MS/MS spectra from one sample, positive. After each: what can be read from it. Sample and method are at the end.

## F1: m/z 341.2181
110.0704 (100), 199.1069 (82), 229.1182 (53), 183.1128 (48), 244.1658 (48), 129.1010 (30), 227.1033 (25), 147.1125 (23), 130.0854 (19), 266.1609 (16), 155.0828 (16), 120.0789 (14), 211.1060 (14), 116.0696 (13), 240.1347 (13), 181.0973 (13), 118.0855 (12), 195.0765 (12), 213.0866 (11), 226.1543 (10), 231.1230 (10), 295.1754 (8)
Fragments with one fitting formula: 147.1125 C6H15N2O2+, 116.0696 C5H10NO2+, 110.0704 C5H8N3+. Possible markers: 110.0704 (histidine immonium). Candidate ion formulas, none certain: C16H29N4O4+ 0.30. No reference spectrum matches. RT 2.8 min.

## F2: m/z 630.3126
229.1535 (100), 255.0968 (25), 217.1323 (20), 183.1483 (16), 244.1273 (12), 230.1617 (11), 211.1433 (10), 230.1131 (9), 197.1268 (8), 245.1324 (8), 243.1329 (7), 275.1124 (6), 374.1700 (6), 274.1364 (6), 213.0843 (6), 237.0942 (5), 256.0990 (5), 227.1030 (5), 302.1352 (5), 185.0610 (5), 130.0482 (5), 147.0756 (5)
Candidate ion formulas, none certain: C34H45N3NaO7+ 0.17. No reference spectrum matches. RT 6.1 min.

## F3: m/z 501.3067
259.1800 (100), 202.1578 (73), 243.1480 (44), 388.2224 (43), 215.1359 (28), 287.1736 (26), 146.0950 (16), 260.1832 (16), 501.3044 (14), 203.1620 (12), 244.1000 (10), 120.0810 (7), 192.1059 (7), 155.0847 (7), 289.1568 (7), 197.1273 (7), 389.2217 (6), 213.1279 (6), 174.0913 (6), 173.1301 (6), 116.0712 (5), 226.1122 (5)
Fragments with one fitting formula: 155.0847 C12H11+, 146.0950 C10H12N+. No formula scored well. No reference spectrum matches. RT 6.8 min.

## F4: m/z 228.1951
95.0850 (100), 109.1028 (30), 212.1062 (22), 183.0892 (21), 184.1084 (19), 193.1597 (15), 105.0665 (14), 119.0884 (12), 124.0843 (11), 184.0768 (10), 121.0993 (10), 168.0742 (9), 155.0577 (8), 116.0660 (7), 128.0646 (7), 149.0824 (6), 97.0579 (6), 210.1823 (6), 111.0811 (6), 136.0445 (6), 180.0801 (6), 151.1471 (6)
Ion formula C13H26NO2+; adduct and structure open. Much of the strong signal is not assigned to this ion. RT 7.0 min.

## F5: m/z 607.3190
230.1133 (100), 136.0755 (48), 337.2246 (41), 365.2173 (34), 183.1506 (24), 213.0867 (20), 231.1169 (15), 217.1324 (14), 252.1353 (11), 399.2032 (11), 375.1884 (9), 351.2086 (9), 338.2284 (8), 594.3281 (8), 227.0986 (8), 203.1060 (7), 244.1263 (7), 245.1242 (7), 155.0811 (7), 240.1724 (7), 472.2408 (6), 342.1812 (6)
Fragments with one fitting formula: 155.0811 C7H11N2O2+, 136.0755 C8H10NO+. Possible markers: 136.0755 (tyrosine immonium). No formula scored well. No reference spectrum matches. RT 7.1 min.

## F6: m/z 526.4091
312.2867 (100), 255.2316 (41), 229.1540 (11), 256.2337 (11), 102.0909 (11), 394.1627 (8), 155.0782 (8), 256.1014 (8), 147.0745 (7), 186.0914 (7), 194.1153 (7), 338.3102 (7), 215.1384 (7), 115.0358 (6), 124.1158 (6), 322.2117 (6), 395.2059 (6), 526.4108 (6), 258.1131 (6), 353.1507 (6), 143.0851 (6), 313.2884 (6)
Tentative composition C30H56NO6+. RT 7.8 min.

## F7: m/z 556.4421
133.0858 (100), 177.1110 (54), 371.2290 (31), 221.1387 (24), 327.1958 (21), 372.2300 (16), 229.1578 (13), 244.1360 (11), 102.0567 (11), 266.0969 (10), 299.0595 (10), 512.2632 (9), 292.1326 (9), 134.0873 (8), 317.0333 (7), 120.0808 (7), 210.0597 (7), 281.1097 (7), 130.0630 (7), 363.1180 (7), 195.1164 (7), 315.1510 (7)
Likely formula C28H58O9 ([M+NH4]+, ion C28H62NO9+). Class: Organooxygen compounds. Estimated probability 0.90. RT 9.1 min.
Chance of each structure for C28H58O9 [M+NH4]+: Octaethylene glycol monododecyl ether, CCCCCCCCCCCCOCCOCCOCCOCCOCCOCCOCCOCCO 49%; none of these 51%

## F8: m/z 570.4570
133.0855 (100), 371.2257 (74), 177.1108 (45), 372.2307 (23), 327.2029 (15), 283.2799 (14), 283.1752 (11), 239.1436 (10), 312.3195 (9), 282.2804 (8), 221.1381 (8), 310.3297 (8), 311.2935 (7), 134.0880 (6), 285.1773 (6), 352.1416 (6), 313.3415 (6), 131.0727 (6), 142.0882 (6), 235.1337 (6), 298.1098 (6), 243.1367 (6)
Likely formula C29H60O9 ([M+NH4]+, ion C29H64NO9+). Estimated probability 0.87. RT 9.4 min.
Chance of each structure for C29H60O9 [M+NH4]+: CCCCCCCCCCCC(C)OCCOCCOCCOCCOCCOCCOCCOCCO 27%; CCCCCCCCCCCCCOCCOCCOCCOCCOCCOCCOCCOCCO 18%; none of these 55%

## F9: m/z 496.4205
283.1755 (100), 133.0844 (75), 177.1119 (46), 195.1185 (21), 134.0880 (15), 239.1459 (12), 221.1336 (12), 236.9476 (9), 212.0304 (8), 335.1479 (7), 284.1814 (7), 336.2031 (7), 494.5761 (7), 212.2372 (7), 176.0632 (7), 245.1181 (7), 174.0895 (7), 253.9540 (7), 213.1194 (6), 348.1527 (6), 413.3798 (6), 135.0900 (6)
Likely formula C26H54O7 ([M+NH4]+, ion C26H58NO7+). RT 9.9 min.

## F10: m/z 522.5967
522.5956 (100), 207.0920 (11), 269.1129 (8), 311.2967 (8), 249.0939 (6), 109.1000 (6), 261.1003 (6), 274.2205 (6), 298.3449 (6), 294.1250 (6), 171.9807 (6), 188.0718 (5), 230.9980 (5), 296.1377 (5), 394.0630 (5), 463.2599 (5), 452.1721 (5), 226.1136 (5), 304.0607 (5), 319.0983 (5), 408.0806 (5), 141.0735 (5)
Tentative composition C36H76N+. RT 11.0 min.

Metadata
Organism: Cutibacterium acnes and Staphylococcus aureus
Mass spectrometer: maXis
Extract: methanol-water (4:1)
Time: day 10
Treatment: coculture
Strain: KPA171202 and JE2
Material: culture supernatant
Medium: BHI broth, anaerobic
Dataset: C.acnes and S.aureus BHI coculture
